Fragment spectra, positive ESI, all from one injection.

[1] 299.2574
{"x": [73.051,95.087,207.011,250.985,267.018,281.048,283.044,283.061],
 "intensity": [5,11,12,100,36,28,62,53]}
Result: Ion formula probably C18H35O3+. Much of the strong signal is not assigned to this ion. Observed at 2432 s.

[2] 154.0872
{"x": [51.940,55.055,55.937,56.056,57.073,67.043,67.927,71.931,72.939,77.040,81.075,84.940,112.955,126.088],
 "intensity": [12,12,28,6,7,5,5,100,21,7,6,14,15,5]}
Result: Low-mass fragments fit 77.040 C6H5+, 55.055 C4H7+. Observed at 2438 s.

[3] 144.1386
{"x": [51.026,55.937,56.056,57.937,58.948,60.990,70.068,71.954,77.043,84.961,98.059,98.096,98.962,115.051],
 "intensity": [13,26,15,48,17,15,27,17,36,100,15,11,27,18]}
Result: Ion formula probably C8H18NO+. Much of the strong signal is not assigned to this ion. Observed at 2448 s.

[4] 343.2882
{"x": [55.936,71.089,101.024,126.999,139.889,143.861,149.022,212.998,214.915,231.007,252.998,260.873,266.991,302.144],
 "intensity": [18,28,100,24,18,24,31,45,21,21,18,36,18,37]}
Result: Low-mass fragments fit 101.024 C4H5O3+. Observed at 2436 s.

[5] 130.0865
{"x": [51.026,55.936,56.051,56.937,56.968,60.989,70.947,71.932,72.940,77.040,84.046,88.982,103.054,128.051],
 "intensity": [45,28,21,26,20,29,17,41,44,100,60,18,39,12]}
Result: Ion formula C6H12NO2+; adduct and structure open. Much of the strong signal is not assigned to this ion. Observed at 2460 s.

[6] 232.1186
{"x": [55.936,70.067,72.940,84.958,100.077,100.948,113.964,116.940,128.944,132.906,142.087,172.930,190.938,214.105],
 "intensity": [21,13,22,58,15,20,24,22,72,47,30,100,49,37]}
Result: Ion formula probably C10H18NO5+. This spectrum alone may not be enough to confirm it. Much of the strong signal is not assigned to this ion. Observed at 2426 s.

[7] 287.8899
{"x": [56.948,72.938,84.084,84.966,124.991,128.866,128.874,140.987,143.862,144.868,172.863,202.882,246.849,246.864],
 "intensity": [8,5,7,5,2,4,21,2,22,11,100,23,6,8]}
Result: Likely inorganic or metal-containing ion. Confidence 0.80. Observed at 2424 s.

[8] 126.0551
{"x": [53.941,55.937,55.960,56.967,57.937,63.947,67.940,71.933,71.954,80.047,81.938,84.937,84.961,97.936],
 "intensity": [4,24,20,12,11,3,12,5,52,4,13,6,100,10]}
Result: Ion formula probably C6H8NO2+. This spectrum alone may not be enough to confirm it. Much of the strong signal is not assigned to this ion. Observed at 2442 s.

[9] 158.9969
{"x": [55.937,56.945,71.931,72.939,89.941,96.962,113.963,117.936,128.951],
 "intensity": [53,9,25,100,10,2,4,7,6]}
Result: Likely inorganic or metal-containing ion. Confidence 0.80. Observed at 2438 s.

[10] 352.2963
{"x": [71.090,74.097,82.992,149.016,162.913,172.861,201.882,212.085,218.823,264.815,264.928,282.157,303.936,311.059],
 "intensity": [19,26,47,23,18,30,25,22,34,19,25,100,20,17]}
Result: Low-mass fragments fit 74.097 C4H12N+. Observed at 2465 s.

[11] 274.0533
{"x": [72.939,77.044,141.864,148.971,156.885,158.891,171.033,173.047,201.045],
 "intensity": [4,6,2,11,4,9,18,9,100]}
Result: Candidate ion formulas, none certain: C14H12NO3S+, score 0.55. If right, neutral C14H11NO3S, [M+H]+. Observed at 2430 s.

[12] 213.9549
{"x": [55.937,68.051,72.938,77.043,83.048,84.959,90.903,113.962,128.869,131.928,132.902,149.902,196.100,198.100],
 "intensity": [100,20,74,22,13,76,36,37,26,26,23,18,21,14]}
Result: Not annotated. Observed at 2433 s.

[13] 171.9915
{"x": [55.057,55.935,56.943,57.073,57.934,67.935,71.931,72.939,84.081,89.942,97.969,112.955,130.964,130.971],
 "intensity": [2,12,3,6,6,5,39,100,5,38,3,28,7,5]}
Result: Likely inorganic or metal-containing ion. Confidence 0.80. Observed at 2427 s.

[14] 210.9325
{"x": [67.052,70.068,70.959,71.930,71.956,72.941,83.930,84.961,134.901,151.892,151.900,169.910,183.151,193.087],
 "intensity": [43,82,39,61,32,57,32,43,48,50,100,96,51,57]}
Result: Unassigned. Observed at 2459 s.

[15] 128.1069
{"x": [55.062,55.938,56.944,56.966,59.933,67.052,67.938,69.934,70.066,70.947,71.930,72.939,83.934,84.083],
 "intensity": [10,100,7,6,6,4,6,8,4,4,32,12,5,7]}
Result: Ion formula C7H14NO+; adduct and structure open. Much of the strong signal is not assigned to this ion. Observed at 2424 s.

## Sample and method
Source given for the study: vinegar
Mass spectrometer: Agilent 5977B,  TripleTOF5600
Material: commercial vinegar
Data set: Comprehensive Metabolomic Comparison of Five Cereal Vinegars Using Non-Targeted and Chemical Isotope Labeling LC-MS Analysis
Tags: GC-MS, LC-MS
